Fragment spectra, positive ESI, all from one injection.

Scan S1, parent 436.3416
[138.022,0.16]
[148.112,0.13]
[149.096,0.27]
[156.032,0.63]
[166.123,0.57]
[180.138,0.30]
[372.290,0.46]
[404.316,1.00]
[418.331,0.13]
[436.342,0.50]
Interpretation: Ion C26H46NO4+, likely [M+H]+ of C26H45NO4; structure open. Estimated probability 0.80. Eluted at 6.4 min.
Assigned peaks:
- m/z 148.112 C10H14N+
- m/z 149.096 C10H13O+
- m/z 166.123 C10H16NO+
- m/z 180.138 C11H18NO+
- m/z 372.290 C24H38NO2+
- m/z 404.316 C25H42NO3+
- m/z 418.331 C26H44NO3+
- m/z 436.342 C26H46NO4+ precursor

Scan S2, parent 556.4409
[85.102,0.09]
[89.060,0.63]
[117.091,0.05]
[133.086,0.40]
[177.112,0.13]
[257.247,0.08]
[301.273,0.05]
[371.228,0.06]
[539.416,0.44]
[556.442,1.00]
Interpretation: Tentatively Octaethylene glycol monododecyl ether, CCCCCCCCCCCCOCCOCCOCCOCCOCCOCCOCCOCCO or a related isomer (C28H58O9, [M+NH4]+). Class: Organooxygen compounds. Estimated probability 0.58. Eluted at 6.3 min.
Ranked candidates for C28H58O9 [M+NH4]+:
- Octaethylene glycol monododecyl ether, CCCCCCCCCCCCOCCOCCOCCOCCOCCOCCOCCOCCO (0.58)
- not listed (0.42)
Assigned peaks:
- m/z 85.102 C6H13+
- m/z 89.060 C4H9O2+
- m/z 117.091 C6H13O2+
- m/z 133.086 C6H13O3+
- m/z 177.112 C8H17O4+
- m/z 257.247 C16H33O2+
- m/z 301.273 C18H37O3+
- m/z 371.228 C16H35O9+
- m/z 539.416 C28H59O9+
- m/z 556.442 C28H62NO9+ precursor

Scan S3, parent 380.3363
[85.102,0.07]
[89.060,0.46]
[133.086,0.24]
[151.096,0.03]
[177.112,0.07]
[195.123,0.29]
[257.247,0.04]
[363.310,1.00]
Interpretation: [M+NH4]+ of C20H42O5; probably 3,6,9,12-Tetraoxatetracosan-1-ol, CCCCCCCCCCCCOCCOCCOCCOCCO or a near isomer. Estimated probability 0.82. Eluted at 6.4 min.
Ranked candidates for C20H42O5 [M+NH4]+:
- 3,6,9,12-Tetraoxatetracosan-1-ol, CCCCCCCCCCCCOCCOCCOCCOCCO (0.82)
- 2-[2-[2-[2-(3-methylundecoxy)ethoxy]ethoxy]ethoxy]ethanol, CCCCCCCCC(C)CCOCCOCCOCCOCCO (0.06)
- not listed (0.12)
Assigned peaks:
- m/z 85.102 C6H13+
- m/z 195.123 C8H19O5+
- m/z 363.310 C20H43O5+

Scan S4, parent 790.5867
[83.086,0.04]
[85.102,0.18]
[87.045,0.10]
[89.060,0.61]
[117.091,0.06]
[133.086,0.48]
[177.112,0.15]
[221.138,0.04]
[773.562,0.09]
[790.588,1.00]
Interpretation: Ion C39H84NO14+, likely [M+NH4]+ of C39H80O14; structure open. Estimated probability 0.84. Eluted at 6.2 min.
Ranked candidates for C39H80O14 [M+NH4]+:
- CCCCCCCCCCCCCOCCOCCOCCOCCOCCOCCOCCOCCOCCOCCOCCOCCOCCO (0.45)
- CC(C)CCCCCCCCCCOCCOCCOCCOCCOCCOCCOCCOCCOCCOCCOCCOCCOCCO (0.05)
- not listed (0.50)
Assigned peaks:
- m/z 83.086 C6H11+
- m/z 85.102 C6H13+
- m/z 87.045 C4H7O2+
- m/z 89.060 C4H9O2+
- m/z 117.091 C6H13O2+
- m/z 133.086 C6H13O3+
- m/z 177.112 C8H17O4+
- m/z 773.562 C39H81O14+
- m/z 790.588 C39H84NO14+ precursor

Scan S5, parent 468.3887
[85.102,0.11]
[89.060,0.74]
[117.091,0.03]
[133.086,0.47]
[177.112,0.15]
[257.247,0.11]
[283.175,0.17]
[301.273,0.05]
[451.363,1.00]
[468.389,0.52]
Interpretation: Ion C24H54NO7+, likely [M+NH4]+ of C24H50O7; structure open. Class: Organooxygen compounds. Estimated probability 0.79. Eluted at 6.3 min.
Ranked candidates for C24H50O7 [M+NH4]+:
- Hexaethylene glycol monododecyl ether, CCCCCCCCCCCCOCCOCCOCCOCCOCCOCCO (0.38)
- CCCCCCCCCCC(C)OCCOCCOCCOCCOCCOCCO (in silico) (0.05)
- not listed (0.57)
Assigned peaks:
- m/z 85.102 C6H13+
- m/z 257.247 C16H33O2+
- m/z 283.175 C12H27O7+
- m/z 451.363 C24H51O7+
- m/z 468.389 C24H54NO7+ precursor

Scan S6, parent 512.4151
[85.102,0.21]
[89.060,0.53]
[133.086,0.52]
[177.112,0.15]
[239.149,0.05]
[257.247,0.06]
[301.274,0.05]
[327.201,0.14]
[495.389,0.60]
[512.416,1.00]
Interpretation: Tentatively Dodecylheptaglycol, CCCCCCCCCCCCOCCOCCOCCOCCOCCOCCOCCO or a related isomer (C26H54O8, [M+NH4]+). Class: Organooxygen compounds. Estimated probability 0.69. Eluted at 6.2 min.
Ranked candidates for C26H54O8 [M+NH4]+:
- Dodecylheptaglycol, CCCCCCCCCCCCOCCOCCOCCOCCOCCOCCOCCO (0.69)
- not listed (0.31)
Assigned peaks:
- m/z 85.102 C6H13+
- m/z 89.060 C4H9O2+
- m/z 133.086 C6H13O3+
- m/z 177.112 C8H17O4+
- m/z 239.149 C10H23O6+
- m/z 257.247 C16H33O2+
- m/z 327.201 C14H31O8+
- m/z 495.389 C26H55O8+
- m/z 512.416 C26H58NO8+ precursor

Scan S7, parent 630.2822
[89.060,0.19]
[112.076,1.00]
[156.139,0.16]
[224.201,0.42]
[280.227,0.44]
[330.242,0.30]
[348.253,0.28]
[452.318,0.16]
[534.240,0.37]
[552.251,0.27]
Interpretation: Candidate ion formulas, none certain: C35H40N3O8+ (100% of fragment height). Low-mass fragments fit 89.060 C4H9O2+. Commonly read as 89.060 (polyethylene glycol unit), though other structures fit. Eluted at 6.1 min.

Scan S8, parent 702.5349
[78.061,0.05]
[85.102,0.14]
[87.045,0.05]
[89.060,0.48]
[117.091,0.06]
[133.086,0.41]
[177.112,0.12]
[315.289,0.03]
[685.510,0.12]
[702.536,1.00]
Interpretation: Mass differences fit NH3 to 685.510. Low-mass fragments fit 89.060 C4H9O2+, 87.045 C4H7O2+, 85.102 C6H13+. Commonly read as 89.060 (polyethylene glycol unit), though other structures fit. Eluted at 6.3 min.

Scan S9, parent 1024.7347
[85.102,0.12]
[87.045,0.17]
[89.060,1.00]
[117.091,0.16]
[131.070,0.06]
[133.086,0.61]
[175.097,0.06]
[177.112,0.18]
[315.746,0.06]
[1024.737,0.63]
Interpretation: Tentatively CCCCCCCCCCCCCCOCCOCCOCCOCCOCCOCCOCCOCCOCCOCCOCCOCCOCCOCCOCCOCCOCCOCCO or a related isomer (C50H102O19, [M+NH4]+). Estimated probability 0.51. Eluted at 6.5 min.
Ranked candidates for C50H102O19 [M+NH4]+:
- CCCCCCCCCCCCCCOCCOCCOCCOCCOCCOCCOCCOCCOCCOCCOCCOCCOCCOCCOCCOCCOCCOCCO (0.33)
- not listed (0.67)
Assigned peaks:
- m/z 85.102 C6H13+
- m/z 87.045 C4H7O2+
- m/z 89.060 C4H9O2+
- m/z 117.091 C6H13O2+
- m/z 131.070 C6H11O3+
- m/z 133.086 C6H13O3+
- m/z 175.097 C8H15O4+
- m/z 177.112 C8H17O4+
- m/z 1024.737 C50H106NO19+ precursor

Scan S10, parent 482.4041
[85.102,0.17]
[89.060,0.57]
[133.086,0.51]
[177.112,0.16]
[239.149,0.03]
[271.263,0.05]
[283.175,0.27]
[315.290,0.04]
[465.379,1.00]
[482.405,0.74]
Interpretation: Ion C25H56NO7+, likely [M+NH4]+ of C25H52O7; structure open. Estimated probability 0.88. Eluted at 6.3 min.
Ranked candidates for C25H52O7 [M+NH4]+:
- CCCCCCCCCCCCCOCCOCCOCCOCCOCCOCCO (0.33)
- CC(C)CCCCCCCCCCOCCOCCOCCOCCOCCOCCO (0.15)
- not listed (0.52)
Assigned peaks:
- m/z 85.102 C6H13+
- m/z 283.175 C12H27O7+
- m/z 465.379 C25H53O7+
- m/z 482.405 C25H56NO7+ precursor

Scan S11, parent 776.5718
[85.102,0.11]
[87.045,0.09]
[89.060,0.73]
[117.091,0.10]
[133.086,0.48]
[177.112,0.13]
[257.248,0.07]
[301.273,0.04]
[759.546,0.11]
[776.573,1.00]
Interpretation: Tentatively CCCCCCCCCCCCOCCOCCOCCOCCOCCOCCOCCOCCOCCOCCOCCOCCOCCO or a related isomer (C38H78O14, [M+NH4]+). Estimated probability 0.52. Eluted at 6.2 min.
Ranked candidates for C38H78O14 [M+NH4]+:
- CCCCCCCCCCCCOCCOCCOCCOCCOCCOCCOCCOCCOCCOCCOCCOCCOCCO (0.37)
- not listed (0.63)
Assigned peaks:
- m/z 85.102 C6H13+
- m/z 87.045 C4H7O2+
- m/z 89.060 C4H9O2+
- m/z 117.091 C6H13O2+
- m/z 133.086 C6H13O3+
- m/z 177.112 C8H17O4+
- m/z 257.248 C16H33O2+
- m/z 301.273 C18H37O3+
- m/z 759.546 C38H79O14+
- m/z 776.573 C38H82NO14+ precursor

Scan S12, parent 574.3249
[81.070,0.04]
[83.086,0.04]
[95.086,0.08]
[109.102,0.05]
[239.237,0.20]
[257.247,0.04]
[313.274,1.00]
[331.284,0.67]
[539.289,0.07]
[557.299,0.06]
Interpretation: A weak lead: SQMG 16:0, C25H48O11S, [M+NH4]+. Estimated probability 0.65. Eluted at 6.4 min.
Assigned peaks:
- m/z 83.086 C6H11+
- m/z 95.086 C7H11+
- m/z 109.102 C8H13+
- m/z 239.237 C16H31O+
- m/z 257.247 C16H33O2+
- m/z 313.274 C19H37O3+
- m/z 331.284 C19H39O4+
- m/z 539.289 C25H47O10S+
- m/z 557.299 C25H49O11S+

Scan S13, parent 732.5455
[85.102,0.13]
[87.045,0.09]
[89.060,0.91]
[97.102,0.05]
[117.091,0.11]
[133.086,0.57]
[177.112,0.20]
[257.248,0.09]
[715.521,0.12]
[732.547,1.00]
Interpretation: Tentatively CCCCCCCCCCCCOCCOCCOCCOCCOCCOCCOCCOCCOCCOCCOCCOCCO or a related isomer (C36H74O13, [M+NH4]+). Estimated probability 0.55. Eluted at 6.2 min.
Ranked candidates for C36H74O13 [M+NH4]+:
- CCCCCCCCCCCCOCCOCCOCCOCCOCCOCCOCCOCCOCCOCCOCCOCCO (0.55)
- not listed (0.45)
Assigned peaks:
- m/z 85.102 C6H13+
- m/z 87.045 C4H7O2+
- m/z 89.060 C4H9O2+
- m/z 97.102 C7H13+
- m/z 117.091 C6H13O2+
- m/z 133.086 C6H13O3+
- m/z 177.112 C8H17O4+
- m/z 257.248 C16H33O2+
- m/z 715.521 C36H75O13+
- m/z 732.547 C36H78NO13+ precursor

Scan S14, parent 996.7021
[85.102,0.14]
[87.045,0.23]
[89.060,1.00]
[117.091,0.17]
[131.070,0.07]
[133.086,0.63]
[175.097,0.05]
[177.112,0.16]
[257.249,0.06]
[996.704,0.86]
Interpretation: Ion C48H102NO19+, likely [M+NH4]+ of C48H98O19; structure open. Estimated probability 0.80. Eluted at 6.2 min.
Ranked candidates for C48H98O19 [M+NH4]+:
- CCCCCCCCCCCCOCCOCCOCCOCCOCCOCCOCCOCCOCCOCCOCCOCCOCCOCCOCCOCCOCCOCCO (0.30)
- not listed (0.70)
Assigned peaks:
- m/z 85.102 C6H13+
- m/z 87.045 C4H7O2+
- m/z 89.060 C4H9O2+
- m/z 117.091 C6H13O2+
- m/z 131.070 C6H11O3+
- m/z 133.086 C6H13O3+
- m/z 175.097 C8H15O4+
- m/z 177.112 C8H17O4+
- m/z 257.249 C16H33O2+
- m/z 996.704 C48H102NO19+ precursor

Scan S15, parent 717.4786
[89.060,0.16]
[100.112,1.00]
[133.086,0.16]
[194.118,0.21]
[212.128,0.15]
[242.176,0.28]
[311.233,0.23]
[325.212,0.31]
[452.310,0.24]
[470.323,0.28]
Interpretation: Ion C39H65N4O8+, likely [M+H]+ of C39H64N4O8; structure open. Estimated probability 0.89. Eluted at 6.4 min.
Ranked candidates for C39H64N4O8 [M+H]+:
- Veraguamide E, C#CCCCC1OC(=O)C(C(C)C)N(C)C(=O)C2CCCN2C(=O)C(C(C)CC)OC(=O)C(C(C)CC)N(C)C(=O)C(C(C)CC)NC(=O)C1C (0.28)
- C#CCCCC1OC(=O)C(C(C)CC)NC(=O)C2CCCN2C(=O)C(C(C)CC)OC(=O)C(C(C)CC)N(C)C(=O)C(C(C)CC)NC(=O)C1C (in silico) (0.05)
- C#CCCCC1OC(=O)C(C(C)CC)N(C)C(=O)C2CCCN2C(=O)C(C(C)CC)OC(=O)C(C(C)CC)N(C)C(=O)C(C(C)C)NC(=O)C1C (0.04)
- not listed (0.63)
Assigned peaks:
- m/z 100.112 C6H14N+
- m/z 194.118 C11H16NO2+
- m/z 212.128 C11H18NO3+
- m/z 242.176 C13H24NO3+
- m/z 311.233 C17H31N2O3+
- m/z 325.212 C17H29N2O4+
- m/z 470.323 C24H44N3O6+

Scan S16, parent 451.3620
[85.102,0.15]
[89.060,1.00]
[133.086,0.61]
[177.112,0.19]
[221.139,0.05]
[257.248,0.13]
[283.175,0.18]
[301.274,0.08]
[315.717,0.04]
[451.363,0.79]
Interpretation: Tentatively Hexaethylene glycol monododecyl ether, CCCCCCCCCCCCOCCOCCOCCOCCOCCOCCO or a related isomer (C24H50O7, [M+H]+). Class: Organooxygen compounds. Estimated probability 0.54. Eluted at 6.3 min.
Ranked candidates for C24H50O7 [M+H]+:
- Hexaethylene glycol monododecyl ether, CCCCCCCCCCCCOCCOCCOCCOCCOCCOCCO (0.54)
- not listed (0.46)
Assigned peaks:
- m/z 85.102 C6H13+
- m/z 257.248 C16H33O2+
- m/z 283.175 C12H27O7+
- m/z 301.274 C18H37O3+
- m/z 451.363 C24H51O7+ precursor

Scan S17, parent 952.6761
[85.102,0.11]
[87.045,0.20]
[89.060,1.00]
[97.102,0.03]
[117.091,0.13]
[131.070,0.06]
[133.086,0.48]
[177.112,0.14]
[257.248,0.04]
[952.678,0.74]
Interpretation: Tentatively CCCCCCCCCCCCOCCOCCOCCOCCOCCOCCOCCOCCOCCOCCOCCOCCOCCOCCOCCOCCOCCO or a related isomer (C46H94O18, [M+NH4]+). Estimated probability 0.55. Eluted at 6.2 min.
Ranked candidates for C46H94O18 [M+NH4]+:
- CCCCCCCCCCCCOCCOCCOCCOCCOCCOCCOCCOCCOCCOCCOCCOCCOCCOCCOCCOCCOCCO (0.55)
- not listed (0.45)
Assigned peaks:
- m/z 85.102 C6H13+
- m/z 87.045 C4H7O2+
- m/z 89.060 C4H9O2+
- m/z 117.091 C6H13O2+
- m/z 131.070 C6H11O3+
- m/z 133.086 C6H13O3+
- m/z 177.112 C8H17O4+
- m/z 257.248 C16H33O2+
- m/z 952.678 C46H98NO18+ precursor

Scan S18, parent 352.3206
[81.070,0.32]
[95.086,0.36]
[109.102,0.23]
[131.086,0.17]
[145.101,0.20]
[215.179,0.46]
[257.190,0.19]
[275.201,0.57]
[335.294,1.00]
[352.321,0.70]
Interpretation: Best ion formula, uncertain: C22H42NO2+. Estimated probability 0.61. Eluted at 6.5 min.
Assigned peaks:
- m/z 81.070 C6H9+
- m/z 95.086 C7H11+
- m/z 109.102 C8H13+
- m/z 131.086 C10H11+
- m/z 145.101 C11H13+
- m/z 335.294 C22H39O2+
- m/z 352.321 C22H42NO2+ precursor

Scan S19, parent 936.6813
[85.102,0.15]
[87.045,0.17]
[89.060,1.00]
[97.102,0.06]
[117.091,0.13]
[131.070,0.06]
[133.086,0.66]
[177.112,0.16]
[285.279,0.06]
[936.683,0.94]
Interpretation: Tentatively CCCCCCCCCCCCCCOCCOCCOCCOCCOCCOCCOCCOCCOCCOCCOCCOCCOCCOCCOCCOCCO or a related isomer (C46H94O17, [M+NH4]+). Class: Organooxygen compounds. Estimated probability 0.52. Eluted at 6.5 min.
Ranked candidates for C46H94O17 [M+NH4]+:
- CCCCCCCCCCCCCCOCCOCCOCCOCCOCCOCCOCCOCCOCCOCCOCCOCCOCCOCCOCCOCCO (0.41)
- not listed (0.59)
Assigned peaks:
- m/z 85.102 C6H13+
- m/z 87.045 C4H7O2+
- m/z 89.060 C4H9O2+
- m/z 97.102 C7H13+
- m/z 117.091 C6H13O2+
- m/z 131.070 C6H11O3+
- m/z 133.086 C6H13O3+
- m/z 177.112 C8H17O4+
- m/z 285.279 C18H37O2+
- m/z 936.683 C46H98NO17+ precursor

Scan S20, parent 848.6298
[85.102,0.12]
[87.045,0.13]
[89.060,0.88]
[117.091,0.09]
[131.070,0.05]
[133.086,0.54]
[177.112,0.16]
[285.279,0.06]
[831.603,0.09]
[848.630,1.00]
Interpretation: Ion C42H90NO15+, likely [M+NH4]+ of C42H86O15; structure open. Class: Organooxygen compounds. Estimated probability 0.79. Eluted at 6.5 min.
Ranked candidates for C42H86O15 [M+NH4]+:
- CCCCCCCCCCCCCCOCCOCCOCCOCCOCCOCCOCCOCCOCCOCCOCCOCCOCCOCCO (0.47)
- not listed (0.53)
Assigned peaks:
- m/z 85.102 C6H13+
- m/z 87.045 C4H7O2+
- m/z 89.060 C4H9O2+
- m/z 117.091 C6H13O2+
- m/z 131.070 C6H11O3+
- m/z 133.086 C6H13O3+
- m/z 177.112 C8H17O4+
- m/z 285.279 C18H37O2+
- m/z 831.603 C42H87O15+
- m/z 848.630 C42H90NO15+ precursor

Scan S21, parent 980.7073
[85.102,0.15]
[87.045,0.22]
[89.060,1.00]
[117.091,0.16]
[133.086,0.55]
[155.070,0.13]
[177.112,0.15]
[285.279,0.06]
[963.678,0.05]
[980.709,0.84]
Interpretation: Tentatively CCCCCCCCCCCCCCOCCOCCOCCOCCOCCOCCOCCOCCOCCOCCOCCOCCOCCOCCOCCOCCOCCO or a related isomer (C48H98O18, [M+NH4]+). Estimated probability 0.51. Eluted at 6.5 min.
Ranked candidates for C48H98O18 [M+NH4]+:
- CCCCCCCCCCCCCCOCCOCCOCCOCCOCCOCCOCCOCCOCCOCCOCCOCCOCCOCCOCCOCCOCCO (0.30)
- not listed (0.70)
Assigned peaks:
- m/z 85.102 C6H13+
- m/z 87.045 C4H7O2+
- m/z 89.060 C4H9O2+
- m/z 117.091 C6H13O2+
- m/z 133.086 C6H13O3+
- m/z 155.070 C8H11O3+
- m/z 177.112 C8H17O4+
- m/z 285.279 C18H37O2+
- m/z 980.709 C48H102NO18+ precursor

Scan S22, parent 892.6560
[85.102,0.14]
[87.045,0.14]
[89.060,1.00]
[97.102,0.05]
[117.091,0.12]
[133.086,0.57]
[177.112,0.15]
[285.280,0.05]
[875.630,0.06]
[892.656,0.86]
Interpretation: Tentatively CCCCCCCCCCCCCCOCCOCCOCCOCCOCCOCCOCCOCCOCCOCCOCCOCCOCCOCCOCCO or a related isomer (C44H90O16, [M+NH4]+). Estimated probability 0.52. Eluted at 6.5 min.
Ranked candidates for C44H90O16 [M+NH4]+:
- CCCCCCCCCCCCCCOCCOCCOCCOCCOCCOCCOCCOCCOCCOCCOCCOCCOCCOCCOCCO (0.33)
- not listed (0.67)
Assigned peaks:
- m/z 85.102 C6H13+
- m/z 87.045 C4H7O2+
- m/z 89.060 C4H9O2+
- m/z 97.102 C7H13+
- m/z 117.091 C6H13O2+
- m/z 133.086 C6H13O3+
- m/z 177.112 C8H17O4+
- m/z 285.280 C18H37O2+
- m/z 875.630 C44H91O16+
- m/z 892.656 C44H94NO16+ precursor

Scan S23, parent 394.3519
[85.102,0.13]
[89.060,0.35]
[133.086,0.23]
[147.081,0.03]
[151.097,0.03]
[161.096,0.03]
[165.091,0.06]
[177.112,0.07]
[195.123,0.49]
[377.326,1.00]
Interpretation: Mass differences fit NH3 to 377.326. Low-mass fragments fit 89.060 C4H9O2+, 85.102 C6H13+. Commonly read as 89.060 (polyethylene glycol unit), though other structures fit. Eluted at 6.4 min.

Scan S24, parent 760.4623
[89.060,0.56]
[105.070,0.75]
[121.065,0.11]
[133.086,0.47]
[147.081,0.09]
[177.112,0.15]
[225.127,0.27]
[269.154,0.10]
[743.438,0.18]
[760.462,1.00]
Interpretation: Mass differences fit NH3 to 743.438. Low-mass fragments fit 105.070 C8H9+, 89.060 C4H9O2+. Commonly read as 89.060 (polyethylene glycol unit), though other structures fit. Eluted at 6.1 min.

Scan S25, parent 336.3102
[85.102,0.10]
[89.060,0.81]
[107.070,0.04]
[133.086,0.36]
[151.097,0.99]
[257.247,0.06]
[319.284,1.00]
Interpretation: [M+NH4]+ of C18H38O4; probably Triethylene Glycol Monododecyl Ether, CCCCCCCCCCCCOCCOCCOCCO or a near isomer. Class: Organooxygen compounds. Estimated probability 0.72. Eluted at 6.4 min.
Ranked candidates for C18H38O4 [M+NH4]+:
- Triethylene Glycol Monododecyl Ether, CCCCCCCCCCCCOCCOCCOCCO (0.72)
- 2-[2-[2-(10-methylundecoxy)ethoxy]ethoxy]ethanol, CC(C)CCCCCCCCCOCCOCCOCCO (0.06)
- 2-[2-[2-(3-methylundecoxy)ethoxy]ethoxy]ethanol, CCCCCCCCC(C)CCOCCOCCOCCO (0.05)
- 2-[2-[2-(9-methylundecoxy)ethoxy]ethoxy]ethanol, CCC(C)CCCCCCCCOCCOCCOCCO (0.04)
- 2-[2-[2-(5-methylundecoxy)ethoxy]ethoxy]ethanol, CCCCCCC(C)CCCCOCCOCCOCCO (0.03)
- not listed (0.10)
Assigned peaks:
- m/z 85.102 C6H13+
- m/z 107.070 C4H11O3+
- m/z 151.097 C6H15O4+
- m/z 257.247 C16H33O2+
- m/z 319.284 C18H39O4+

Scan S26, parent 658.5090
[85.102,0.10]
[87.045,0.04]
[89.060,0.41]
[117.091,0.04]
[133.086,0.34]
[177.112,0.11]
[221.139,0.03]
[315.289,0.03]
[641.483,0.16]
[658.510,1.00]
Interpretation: Tentatively C13-Alcohol-10-ethoxylate, CCCCCCCCCCCCCOCCOCCOCCOCCOCCOCCOCCOCCOCCOCCO or a related isomer (C33H68O11, [M+NH4]+). Estimated probability 0.52. Eluted at 6.3 min.
Ranked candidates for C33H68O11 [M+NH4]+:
- C13-Alcohol-10-ethoxylate, CCCCCCCCCCCCCOCCOCCOCCOCCOCCOCCOCCOCCOCCOCCO (0.41)
- CC(C)CCCCCCCCCCOCCOCCOCCOCCOCCOCCOCCOCCOCCOCCO (0.05)
- not listed (0.54)
Assigned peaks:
- m/z 85.102 C6H13+
- m/z 87.045 C4H7O2+
- m/z 89.060 C4H9O2+
- m/z 117.091 C6H13O2+
- m/z 133.086 C6H13O3+
- m/z 177.112 C8H17O4+
- m/z 221.139 C10H21O5+
- m/z 315.289 C19H39O3+
- m/z 641.483 C33H69O11+
- m/z 658.510 C33H72NO11+ precursor

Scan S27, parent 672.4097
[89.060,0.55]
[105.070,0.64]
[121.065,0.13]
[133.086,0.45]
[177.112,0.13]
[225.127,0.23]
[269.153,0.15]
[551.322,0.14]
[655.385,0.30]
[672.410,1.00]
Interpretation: Candidate ion formulas, none certain: C38H58NO9+ (92% of fragment height). The first would be C38H54O9 as [M+NH4]+. If C38H58NO9+: assigned ions: 655.385 C38H55O9+, 551.322 C30H47O9+, 269.153 C18H21O2+, 225.127 C16H17O+, 121.065 C8H9O+, 105.070 C8H9+. Mass differences fit NH3 to 655.385. Eluted at 6.2 min.

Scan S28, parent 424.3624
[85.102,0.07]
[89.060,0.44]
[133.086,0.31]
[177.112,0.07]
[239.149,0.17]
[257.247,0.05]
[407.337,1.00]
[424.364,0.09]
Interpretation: [M+NH4]+ of C22H46O6; probably Laureth-5, CCCCCCCCCCCCOCCOCCOCCOCCOCCO or a near isomer. Class: Organooxygen compounds. Estimated probability 0.80. Eluted at 6.3 min.
Ranked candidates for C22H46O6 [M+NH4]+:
- Laureth-5, CCCCCCCCCCCCOCCOCCOCCOCCOCCO (0.80)
- not listed (0.20)
Assigned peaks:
- m/z 85.102 C6H13+
- m/z 239.149 C10H23O6+
- m/z 407.337 C22H47O6+
- m/z 424.364 C22H50NO6+ precursor

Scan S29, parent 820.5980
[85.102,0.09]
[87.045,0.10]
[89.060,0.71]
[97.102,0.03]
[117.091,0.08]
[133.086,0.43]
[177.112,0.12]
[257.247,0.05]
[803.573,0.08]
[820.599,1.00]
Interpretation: Tentatively CCCCCCCCCCCCOCCOCCOCCOCCOCCOCCOCCOCCOCCOCCOCCOCCOCCOCCO or a related isomer (C40H82O15, [M+NH4]+). Estimated probability 0.56. Eluted at 6.2 min.
Ranked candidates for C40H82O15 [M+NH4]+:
- CCCCCCCCCCCCOCCOCCOCCOCCOCCOCCOCCOCCOCCOCCOCCOCCOCCOCCO (0.56)
- not listed (0.44)
Assigned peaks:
- m/z 85.102 C6H13+
- m/z 87.045 C4H7O2+
- m/z 89.060 C4H9O2+
- m/z 97.102 C7H13+
- m/z 117.091 C6H13O2+
- m/z 133.086 C6H13O3+
- m/z 177.112 C8H17O4+
- m/z 257.247 C16H33O2+
- m/z 803.573 C40H83O15+
- m/z 820.599 C40H86NO15+ precursor

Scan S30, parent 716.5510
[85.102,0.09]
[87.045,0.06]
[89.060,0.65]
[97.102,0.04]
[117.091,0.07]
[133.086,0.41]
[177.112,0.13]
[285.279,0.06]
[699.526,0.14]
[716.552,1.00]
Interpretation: Ion C36H78NO12+, likely [M+NH4]+ of C36H74O12; structure open. Class: Organooxygen compounds. Estimated probability 0.74. Eluted at 6.5 min.
Ranked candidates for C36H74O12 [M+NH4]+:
- CCCCCCCCCCCCCCOCCOCCOCCOCCOCCOCCOCCOCCOCCOCCOCCO (0.46)
- not listed (0.54)
Assigned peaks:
- m/z 85.102 C6H13+
- m/z 87.045 C4H7O2+
- m/z 89.060 C4H9O2+
- m/z 97.102 C7H13+
- m/z 117.091 C6H13O2+
- m/z 133.086 C6H13O3+
- m/z 177.112 C8H17O4+
- m/z 285.279 C18H37O2+
- m/z 699.526 C36H75O12+
- m/z 716.552 C36H78NO12+ precursor

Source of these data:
Sample origin: Rivularia
Acquired on: Q Exactive
This injection: method: metabolomics LC-MS/MS, positive mode, Q Exactive
Dataset: Native Metabolomics Protease Inhibitor Screening of Cyanobacteria Extracts
MassIVE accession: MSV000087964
